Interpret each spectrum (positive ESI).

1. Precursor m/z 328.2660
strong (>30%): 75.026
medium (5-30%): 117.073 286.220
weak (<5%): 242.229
Losses from the precursor: C3H6 to 286.220. Tentative formulas, best first: C19H38NOS+ (score 0.25, explains 53%). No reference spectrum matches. Eluted at 2.2 min.

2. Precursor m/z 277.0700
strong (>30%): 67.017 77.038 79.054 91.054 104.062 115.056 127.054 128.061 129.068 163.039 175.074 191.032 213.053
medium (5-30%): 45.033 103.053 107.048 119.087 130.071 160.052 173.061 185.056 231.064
Ion C14H13O6+, likely [M+H]+ of C14H12O6; structure open. (p = 0.74). Eluted at 2.4 min.
Fragment ions: 231.064: C13H11O4+ (CH2O2 lost); 213.053: C13H9O3+ (CH2O2 + H2O lost); 175.074: C11H11O2+; 163.039: C9H7O3+; 160.052: C10H8O2+•; 128.061: C10H8+•; 127.054: C10H7+; 107.048: C7H7O+; 104.062: C8H8+•; 91.054: C7H7+; 79.054: C6H7+; 77.038: C6H5+; 67.017: C4H3O+; 45.033: C2H5O+

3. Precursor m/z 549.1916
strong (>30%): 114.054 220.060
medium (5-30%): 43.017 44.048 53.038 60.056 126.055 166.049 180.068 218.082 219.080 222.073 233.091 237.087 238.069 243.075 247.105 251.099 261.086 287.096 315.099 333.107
Low-mass fragments fit 114.054 C5H8NO2+, 44.048 C2H6N+, 43.017 C2H3O+. Formula: undetermined. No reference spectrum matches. Eluted at 2.4 min.

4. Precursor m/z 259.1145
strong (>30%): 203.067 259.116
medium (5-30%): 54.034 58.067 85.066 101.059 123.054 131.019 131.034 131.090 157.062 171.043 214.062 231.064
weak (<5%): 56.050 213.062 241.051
Ion formula C10H20NaO6+; adduct and structure open. Another ion of the same compound would help confirm this. Eluted at 2.4 min.

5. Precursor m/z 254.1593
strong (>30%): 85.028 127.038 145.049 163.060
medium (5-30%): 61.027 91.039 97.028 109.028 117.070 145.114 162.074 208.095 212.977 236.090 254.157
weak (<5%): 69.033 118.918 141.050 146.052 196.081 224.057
Ion C10H24NO6+, likely [M+NH4]+ of C10H20O6; structure open. Some main peaks are unassigned, so the spectrum may be mixed. Eluted at 2.4 min.

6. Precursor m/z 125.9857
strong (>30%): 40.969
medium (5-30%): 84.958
Reads as inorganic or metal-containing ion. A better scan would help confirm this. (p = 0.76). Eluted at 2.4 min.

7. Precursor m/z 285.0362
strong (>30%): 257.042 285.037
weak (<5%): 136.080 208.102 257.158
Ion C13H10NaO6+, likely [M+Na]+ of C13H10O6; structure open. Another ion of the same compound would help confirm this. (p = 0.85). Eluted at 2.4 min.
Fragment ions: 285.037: C13H10NaO6+ precursor; 257.042: C12H10NaO5+ (CO lost)

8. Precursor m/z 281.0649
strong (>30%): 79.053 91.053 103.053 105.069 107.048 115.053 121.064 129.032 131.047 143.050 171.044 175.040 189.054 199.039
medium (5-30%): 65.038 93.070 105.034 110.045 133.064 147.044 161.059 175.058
Ion C13H13O7+, likely [M+H]+ of C13H12O7; structure open. (p = 0.87). Eluted at 2.4 min.
Fragment ions: 199.039: C12H7O3+ (CH6O4 lost); 189.054: C11H9O3+ (C2H4O4 lost); 175.040: C10H7O3+; 171.044: C11H7O2+; 161.059: C10H9O2+; 147.044: C9H7O2+; 133.064: C9H9O+; 129.032: C9H5O+; 121.064: C8H9O+; 115.053: C9H7+; 107.048: C7H7O+; 105.069: C8H9+; 105.034: C7H5O+; 93.070: C7H9+; 91.053: C7H7+; 79.053: C6H7+; 65.038: C5H5+

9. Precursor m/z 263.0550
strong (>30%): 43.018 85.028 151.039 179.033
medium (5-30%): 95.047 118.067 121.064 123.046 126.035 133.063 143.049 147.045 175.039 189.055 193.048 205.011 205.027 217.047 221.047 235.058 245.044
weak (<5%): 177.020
Ion C13H11O6+, likely [M+H]+ of C13H10O6; structure open. (p = 0.84). Eluted at 2.4 min.
Fragment ions: 245.044: C13H9O5+ (H2O lost); 235.058: C12H11O5+ (CO lost); 193.048: C10H9O4+ (C3H2O2 lost); 189.055: C11H9O3+ (C2H2O3 lost); 179.033: C9H7O4+ (C4H4O2 lost); 175.039: C10H7O3+ (C3H4O3 lost); 151.039: C8H7O3+; 147.045: C9H7O2+; 143.049: C10H7O+; 85.028: C4H5O2+; 43.018: C2H3O+
Ranked candidates for C13H10O6 [M+H]+: CC1=CC(=O)C(=Cc2c(O)cc(C)oc2=O)C(=O)O1, p=24%; Erubescenschromone A, CC1=CC(=O)C2(COc3cc(O)c(O)cc3C2=O)O1, p=5%; other, p=71%

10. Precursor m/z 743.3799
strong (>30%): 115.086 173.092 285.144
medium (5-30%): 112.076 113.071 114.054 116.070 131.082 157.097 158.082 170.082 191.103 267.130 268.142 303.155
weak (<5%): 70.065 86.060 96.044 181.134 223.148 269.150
Tentative formulas, best first: C33H55N6O13+ (score 0.64, explains 100%). Top candidate: [M+H]+ of C33H54N6O13. Under C33H55N6O13+: peaks explained: 267.130 C8H19N4O6+, 173.092 C7H13N2O3+, 170.082 C8H12NO3+, 158.082 C7H12NO3+, 157.097 C7H13N2O2+, 131.082 C5H11N2O2+, 116.070 C5H10NO2+, 115.086 C5H11N2O+, 114.054 C5H8NO2+, 113.071 C5H9N2O+, 112.076 C6H10NO+, 96.044 C5H6NO+, 70.065 C4H8N+. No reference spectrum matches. Eluted at 2.7 min.

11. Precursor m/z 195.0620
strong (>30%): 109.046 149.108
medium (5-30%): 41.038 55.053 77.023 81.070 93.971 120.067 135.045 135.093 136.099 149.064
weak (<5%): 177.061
Best ion formula, uncertain: C8H12NaO4+. Another ion of the same compound would help confirm this. Some main peaks are unassigned, so the spectrum may be mixed. Eluted at 2.7 min.

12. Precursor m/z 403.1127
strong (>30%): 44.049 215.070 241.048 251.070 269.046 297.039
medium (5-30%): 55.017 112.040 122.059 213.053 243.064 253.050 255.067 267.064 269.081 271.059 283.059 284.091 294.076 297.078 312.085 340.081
Reads as metal adduct ion. (p = 0.58). Eluted at 2.9 min.

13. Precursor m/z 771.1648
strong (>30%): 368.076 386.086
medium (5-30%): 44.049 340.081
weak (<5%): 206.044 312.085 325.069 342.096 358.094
Best ion formula, uncertain: C38H31N2O16+. (p = 0.51). Eluted at 2.9 min.
Fragment ions: 386.086: C19H16NO8+; 368.076: C19H14NO7+; 340.081: C18H14NO6+; 44.049: C2H6N+

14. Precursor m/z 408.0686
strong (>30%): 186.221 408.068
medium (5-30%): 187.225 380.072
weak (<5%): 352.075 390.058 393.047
Ion formula C19H15NNaO8+; adduct and structure open. Another ion of the same compound would help confirm this. Eluted at 2.9 min.

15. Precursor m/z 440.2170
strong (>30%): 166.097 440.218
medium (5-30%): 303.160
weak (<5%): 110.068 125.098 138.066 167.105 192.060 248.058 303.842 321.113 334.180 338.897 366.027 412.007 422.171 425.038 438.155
Tentative formulas, best first: C24H30N3O5+ (score 0.33, explains 59%). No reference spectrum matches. Eluted at 2.9 min.

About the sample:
Organism or sample type: Penicillium atrosanguineum
Mass spectrometer: 6545 Q-TOF LC/MS
Preparation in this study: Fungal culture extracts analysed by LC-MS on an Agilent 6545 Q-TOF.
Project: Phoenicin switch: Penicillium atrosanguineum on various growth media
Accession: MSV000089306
